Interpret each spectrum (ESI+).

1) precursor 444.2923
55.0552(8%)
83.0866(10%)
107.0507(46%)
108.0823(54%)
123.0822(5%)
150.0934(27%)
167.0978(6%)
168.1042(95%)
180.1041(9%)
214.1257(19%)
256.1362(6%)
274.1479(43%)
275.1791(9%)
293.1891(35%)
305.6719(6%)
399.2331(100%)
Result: Neutral losses: C2H7N to 399.2331. Small ions: 123.0822 C8H11O+, 108.0823 C7H10N+, 83.0866 C6H11+, 55.0552 C4H7+. Observed at 347 s.

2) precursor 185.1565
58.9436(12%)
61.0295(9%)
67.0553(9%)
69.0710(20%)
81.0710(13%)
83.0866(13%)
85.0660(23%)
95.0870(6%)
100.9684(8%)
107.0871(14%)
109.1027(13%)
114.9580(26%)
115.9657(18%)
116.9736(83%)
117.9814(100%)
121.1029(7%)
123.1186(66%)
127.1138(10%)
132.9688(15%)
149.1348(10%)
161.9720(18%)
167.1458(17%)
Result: Neutral losses: H2O to 167.1458. Small ions: 109.1027 C8H13+, 95.0870 C7H11+, 83.0866 C6H11+, 81.0710 C6H9+, 69.0710 C5H9+, 67.0553 C5H7+, 61.0295 C2H5O2+. Observed at 348 s.

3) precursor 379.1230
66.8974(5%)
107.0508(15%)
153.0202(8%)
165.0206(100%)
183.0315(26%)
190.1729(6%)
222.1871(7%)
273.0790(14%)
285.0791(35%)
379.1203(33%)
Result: Candidate ion formulas, none certain: C19H23O6S+ (87% of fragment height). Observed at 353 s.

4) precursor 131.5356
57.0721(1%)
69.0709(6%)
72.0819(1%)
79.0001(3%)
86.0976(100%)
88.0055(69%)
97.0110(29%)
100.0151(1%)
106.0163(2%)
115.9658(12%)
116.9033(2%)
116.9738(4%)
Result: No annotation. Observed at 357 s.

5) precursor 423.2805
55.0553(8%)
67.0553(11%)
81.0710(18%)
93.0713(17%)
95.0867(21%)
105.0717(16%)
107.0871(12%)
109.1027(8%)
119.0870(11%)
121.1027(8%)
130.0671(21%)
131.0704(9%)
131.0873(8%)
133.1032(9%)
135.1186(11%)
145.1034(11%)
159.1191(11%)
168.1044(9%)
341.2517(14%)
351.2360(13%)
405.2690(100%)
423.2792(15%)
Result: Neutral losses: H2O to 405.2690. Small ions: 121.1027 C9H13+, 109.1027 C8H13+, 107.0871 C8H11+, 95.0867 C7H11+, 93.0713 C7H9+, 81.0710 C6H9+, 67.0553 C5H7+, 55.0553 C4H7+. Observed at 357 s.

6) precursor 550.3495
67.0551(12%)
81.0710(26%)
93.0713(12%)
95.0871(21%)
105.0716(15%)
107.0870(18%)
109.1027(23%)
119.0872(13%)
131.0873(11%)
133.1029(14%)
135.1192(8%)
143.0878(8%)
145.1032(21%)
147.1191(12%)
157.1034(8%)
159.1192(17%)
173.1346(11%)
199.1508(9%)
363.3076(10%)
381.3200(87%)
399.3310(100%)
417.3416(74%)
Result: Ion formula probably C23H52NO13+. The call may need more than this one scan. Observed at 352 s.

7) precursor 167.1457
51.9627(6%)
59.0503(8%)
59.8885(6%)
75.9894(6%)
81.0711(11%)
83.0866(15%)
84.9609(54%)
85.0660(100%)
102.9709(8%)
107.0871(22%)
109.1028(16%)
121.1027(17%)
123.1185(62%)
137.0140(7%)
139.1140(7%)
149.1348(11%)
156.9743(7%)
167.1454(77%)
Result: Neutral losses: H2O to 149.1348, C2H6O to 121.1027. Small ions: 123.1185 C9H15+, 121.1027 C9H13+, 109.1028 C8H13+, 107.0871 C8H11+, 83.0866 C6H11+, 81.0711 C6H9+, 59.0503 C3H7O+. Observed at 348 s.

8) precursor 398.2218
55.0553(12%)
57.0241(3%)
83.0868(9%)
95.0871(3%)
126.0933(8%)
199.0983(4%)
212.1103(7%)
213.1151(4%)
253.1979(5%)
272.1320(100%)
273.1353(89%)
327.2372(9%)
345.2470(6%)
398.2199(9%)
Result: Small ions: 83.0868 C6H11+, 55.0553 C4H7+. Observed at 344 s.

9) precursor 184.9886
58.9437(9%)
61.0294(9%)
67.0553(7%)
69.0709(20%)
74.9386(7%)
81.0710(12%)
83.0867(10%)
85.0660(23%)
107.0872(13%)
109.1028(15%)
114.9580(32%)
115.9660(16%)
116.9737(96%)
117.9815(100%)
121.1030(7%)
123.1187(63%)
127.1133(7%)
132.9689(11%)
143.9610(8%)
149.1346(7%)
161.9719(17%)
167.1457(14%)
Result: Likely inorganic or metal-containing ion. A better scan would help confirm this. Observed at 345 s.

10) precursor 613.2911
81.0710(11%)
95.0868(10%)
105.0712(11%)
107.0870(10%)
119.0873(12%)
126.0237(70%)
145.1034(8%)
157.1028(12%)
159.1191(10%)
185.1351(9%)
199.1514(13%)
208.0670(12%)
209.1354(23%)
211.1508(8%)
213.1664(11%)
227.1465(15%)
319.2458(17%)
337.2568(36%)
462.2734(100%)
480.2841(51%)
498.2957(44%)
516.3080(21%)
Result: Small ions: 107.0870 C8H11+, 95.0868 C7H11+, 81.0710 C6H9+. Observed at 350 s.

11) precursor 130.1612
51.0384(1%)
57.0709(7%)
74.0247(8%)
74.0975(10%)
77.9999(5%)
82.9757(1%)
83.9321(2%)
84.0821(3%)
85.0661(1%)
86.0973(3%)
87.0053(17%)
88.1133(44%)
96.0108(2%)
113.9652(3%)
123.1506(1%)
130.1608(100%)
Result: Neutral losses: C3H6 to 88.1133, C4H8 to 74.0975. Small ions: 88.1133 C5H14N+, 86.0973 C5H12N+, 74.0975 C4H12N+, 57.0709 C4H9+. Observed at 349 s.

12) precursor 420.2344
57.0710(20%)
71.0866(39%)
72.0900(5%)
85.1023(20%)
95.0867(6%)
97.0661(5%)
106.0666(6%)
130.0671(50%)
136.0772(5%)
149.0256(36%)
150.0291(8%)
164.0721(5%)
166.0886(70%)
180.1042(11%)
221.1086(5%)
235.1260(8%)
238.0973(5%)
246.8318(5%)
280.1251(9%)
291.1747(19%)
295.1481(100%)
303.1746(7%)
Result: Small ions: 95.0867 C7H11+, 85.1023 C6H13+, 71.0866 C5H11+, 57.0710 C4H9+. Observed at 353 s.

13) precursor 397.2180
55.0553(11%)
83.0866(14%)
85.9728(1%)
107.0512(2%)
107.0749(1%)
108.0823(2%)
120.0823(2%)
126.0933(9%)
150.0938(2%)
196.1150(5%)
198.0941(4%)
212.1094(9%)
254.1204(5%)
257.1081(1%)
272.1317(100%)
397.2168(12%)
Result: Candidate ion formulas, none certain: C20H33N2O4S+ (87% of fragment height). Small ions: 83.0866 C6H11+, 55.0553 C4H7+. Observed at 348 s.

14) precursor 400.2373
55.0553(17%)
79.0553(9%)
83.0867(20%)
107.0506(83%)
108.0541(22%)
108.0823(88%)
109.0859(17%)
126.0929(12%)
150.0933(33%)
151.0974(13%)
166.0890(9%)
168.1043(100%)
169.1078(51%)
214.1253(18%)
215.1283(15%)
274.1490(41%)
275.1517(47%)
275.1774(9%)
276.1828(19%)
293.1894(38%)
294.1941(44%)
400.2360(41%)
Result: Small ions: 126.0929 C7H12NO+, 108.0823 C7H10N+, 83.0867 C6H11+, 79.0553 C6H7+, 55.0553 C4H7+. Observed at 343 s.

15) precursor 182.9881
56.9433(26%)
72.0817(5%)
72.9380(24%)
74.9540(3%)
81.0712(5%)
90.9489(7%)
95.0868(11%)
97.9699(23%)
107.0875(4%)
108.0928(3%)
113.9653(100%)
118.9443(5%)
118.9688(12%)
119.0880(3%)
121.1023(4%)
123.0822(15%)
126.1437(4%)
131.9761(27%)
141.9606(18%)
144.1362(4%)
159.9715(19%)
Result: Likely inorganic or metal-containing ion. Observed at 359 s.

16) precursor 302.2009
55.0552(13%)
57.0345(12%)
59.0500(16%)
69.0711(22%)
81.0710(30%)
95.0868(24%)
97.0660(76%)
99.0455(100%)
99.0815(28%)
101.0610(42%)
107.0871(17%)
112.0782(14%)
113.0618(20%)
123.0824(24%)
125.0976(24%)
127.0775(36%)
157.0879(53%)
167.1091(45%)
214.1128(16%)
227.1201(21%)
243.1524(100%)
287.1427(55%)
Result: Small ions: 125.0976 C8H13O+, 107.0871 C8H11+, 101.0610 C5H9O2+, 99.0455 C5H7O2+, 95.0868 C7H11+, 81.0710 C6H9+, 69.0711 C5H9+, 59.0500 C3H7O+, 57.0345 C3H5O+, 55.0552 C4H7+. Observed at 347 s.

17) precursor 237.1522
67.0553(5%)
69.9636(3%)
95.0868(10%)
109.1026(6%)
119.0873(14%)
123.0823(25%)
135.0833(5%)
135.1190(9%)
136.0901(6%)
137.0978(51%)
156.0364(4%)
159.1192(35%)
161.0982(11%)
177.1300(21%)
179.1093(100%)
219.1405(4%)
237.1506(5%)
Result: Candidate ion formulas, none certain: C11H25O3S+ (77% of fragment height). Neutral losses: C2H4O2 to 177.1300. Small ions: 137.0978 C9H13O+, 109.1026 C8H13+, 95.0868 C7H11+, 67.0553 C5H7+. Observed at 349 s.

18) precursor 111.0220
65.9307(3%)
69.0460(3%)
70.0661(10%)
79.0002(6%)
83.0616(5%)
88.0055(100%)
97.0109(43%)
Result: No confident match or formula. Observed at 351 s.

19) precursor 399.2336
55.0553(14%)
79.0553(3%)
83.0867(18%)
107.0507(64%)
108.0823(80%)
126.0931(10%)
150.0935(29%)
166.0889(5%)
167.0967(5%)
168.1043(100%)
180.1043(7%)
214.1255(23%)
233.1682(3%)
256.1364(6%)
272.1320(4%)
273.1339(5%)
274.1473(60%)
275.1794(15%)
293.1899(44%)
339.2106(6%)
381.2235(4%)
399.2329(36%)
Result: Small ions: 126.0931 C7H12NO+, 108.0823 C7H10N+, 83.0867 C6H11+, 55.0553 C4H7+. Observed at 347 s.

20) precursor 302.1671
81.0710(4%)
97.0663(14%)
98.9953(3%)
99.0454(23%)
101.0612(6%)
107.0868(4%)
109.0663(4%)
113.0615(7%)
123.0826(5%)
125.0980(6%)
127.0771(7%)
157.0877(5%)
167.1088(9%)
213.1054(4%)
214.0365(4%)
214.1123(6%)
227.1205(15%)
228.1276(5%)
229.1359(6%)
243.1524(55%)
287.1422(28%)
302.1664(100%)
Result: Small ions: 127.0771 C7H11O2+, 109.0663 C7H9O+, 107.0868 C8H11+, 101.0612 C5H9O2+, 99.0454 C5H7O2+, 97.0663 C6H9O+, 81.0710 C6H9+. Observed at 345 s.

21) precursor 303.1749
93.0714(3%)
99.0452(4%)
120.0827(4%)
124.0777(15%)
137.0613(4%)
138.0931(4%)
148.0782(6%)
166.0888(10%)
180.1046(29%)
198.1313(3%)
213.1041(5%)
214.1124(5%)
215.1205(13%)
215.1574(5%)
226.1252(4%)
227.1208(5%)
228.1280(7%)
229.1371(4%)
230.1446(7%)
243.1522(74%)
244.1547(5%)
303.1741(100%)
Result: Candidate ion formulas, none certain: C14H27N2O3S+ (90% of fragment height). Neutral losses: C2H4O2 to 243.1522. Small ions: 138.0931 C8H12NO+. Observed at 346 s.

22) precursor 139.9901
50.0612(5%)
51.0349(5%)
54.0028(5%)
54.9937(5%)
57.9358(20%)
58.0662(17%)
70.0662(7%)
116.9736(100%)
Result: Likely inorganic or metal-containing ion. Observed at 351 s.

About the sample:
Organism: Mus musculus
Mass spectrometer: Q Exactive
Study: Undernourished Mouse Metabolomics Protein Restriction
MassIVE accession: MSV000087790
